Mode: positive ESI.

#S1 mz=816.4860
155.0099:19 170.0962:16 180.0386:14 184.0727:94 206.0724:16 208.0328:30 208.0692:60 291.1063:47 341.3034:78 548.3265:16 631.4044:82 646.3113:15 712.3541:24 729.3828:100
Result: Low-mass fragments fit 170.0962 C12H12N+. Elutes at 1543 s.

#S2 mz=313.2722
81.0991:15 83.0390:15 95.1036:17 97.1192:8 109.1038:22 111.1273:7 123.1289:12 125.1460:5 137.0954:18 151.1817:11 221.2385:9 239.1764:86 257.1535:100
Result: Best ion formula, uncertain: C19H37O3+. Elutes at 1485 s.

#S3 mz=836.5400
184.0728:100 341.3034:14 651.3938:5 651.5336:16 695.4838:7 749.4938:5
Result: Probably PS 40:6, C46H78NO10P, as [M+H]+. (p = 0.90). Elutes at 1498 s.
Peak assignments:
- 341.3034 C21H41O3+
- 184.0728 C5H15NO4P+

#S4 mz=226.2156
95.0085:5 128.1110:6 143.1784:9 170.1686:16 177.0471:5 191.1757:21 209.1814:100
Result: The ion is C14H28NO+. This scan alone may not settle the call. Much of the strong signal is not assigned to this ion. Elutes at 1525 s.

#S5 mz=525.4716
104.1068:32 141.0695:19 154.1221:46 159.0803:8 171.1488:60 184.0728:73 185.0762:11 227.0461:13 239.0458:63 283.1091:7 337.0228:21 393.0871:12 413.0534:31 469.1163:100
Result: Low-mass fragments fit 171.1488 C9H19N2O+, 141.0695 C11H9+, 104.1068 C5H14NO+. Commonly read as 104.1068 (choline), though other structures fit. Elutes at 1485 s.

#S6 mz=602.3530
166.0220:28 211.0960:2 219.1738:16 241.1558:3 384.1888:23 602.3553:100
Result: [M+Na]+ of C34H49N3O5, probably Cn1c(=O)n(Cc2cc(C(C)(C)C)c(O)c(C(C)(C)C)c2)c(=O)n(Cc2cc(C(C)(C)C)c(O)c(C(C)(C)C)c2)c1=O. Class: Benzene and substituted derivatives. (p = 0.77). Elutes at 1506 s.
Possible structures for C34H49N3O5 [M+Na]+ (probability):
- Cn1c(=O)n(Cc2cc(C(C)(C)C)c(O)c(C(C)(C)C)c2)c(=O)n(Cc2cc(C(C)(C)C)c(O)c(C(C)(C)C)c2)c1=O 77%
- other 23%
Peak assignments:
- 602.3553 C34H49N3NaO5+ (precursor)
- 384.1888 C19H27N3NaO4+
- 241.1558 C15H22NaO+
- 219.1738 C15H23O+
- 211.0960 C11H15O4+
- 166.0220 C4H5N3NaO3+

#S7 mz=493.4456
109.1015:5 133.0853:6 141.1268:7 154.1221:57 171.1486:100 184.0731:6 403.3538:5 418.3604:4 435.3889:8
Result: Candidate ion formulas, none certain: C29H57N4O2+ 0.09. Low-mass fragments fit 154.1221 C9H16NO+, 109.1015 C8H13+. Elutes at 1534 s.

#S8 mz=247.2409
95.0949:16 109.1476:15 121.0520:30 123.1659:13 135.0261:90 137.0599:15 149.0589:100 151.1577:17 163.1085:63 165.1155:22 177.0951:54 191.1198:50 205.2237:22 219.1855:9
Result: The ion is C18H31+. This scan alone may not settle the call. Much of the strong signal is not assigned to this ion. Elutes at 1504 s.

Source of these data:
Source: Mus musculus
Mass spectrometer: LTQ Orbitrap Velos
Strain: C57BL/6J
Treatment: West Nile virus E218A mutant
Extract: MPLEx chloroform/methanol, lipid phase
Time: 6 days
Method: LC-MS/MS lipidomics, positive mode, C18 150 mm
Material: brain cortex
Data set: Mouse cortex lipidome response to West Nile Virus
